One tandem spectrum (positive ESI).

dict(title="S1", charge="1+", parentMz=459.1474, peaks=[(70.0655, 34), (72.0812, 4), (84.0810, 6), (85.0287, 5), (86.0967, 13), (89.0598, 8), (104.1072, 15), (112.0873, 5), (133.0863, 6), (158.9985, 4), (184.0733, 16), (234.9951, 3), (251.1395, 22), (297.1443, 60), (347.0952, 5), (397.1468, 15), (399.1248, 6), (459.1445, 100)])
By mass alone: 133.0863 C6H13O3+, 112.0873 C5H10N3+, 104.1072 C5H14NO+, 89.0598 C4H9O2+, 86.0967 C5H12N+, 85.0287 C4H5O2+, 84.0810 C5H10N+, 72.0812 C4H10N+, 70.0655 C4H8N+. Commonly read as 104.1072 (choline), 70.0655 (proline immonium), though other structures fit. Ranked ion formulas (unconfirmed): C16H23N6O10+ 0.46. RT 2.3 min.

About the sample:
Organism: Homo sapiens
Instrument: Q Exactive
Material: feces
Extract: 50% ethanol
Swab type: S3
Method: C18 RP-UHPLC Q Exactive positive
Dataset: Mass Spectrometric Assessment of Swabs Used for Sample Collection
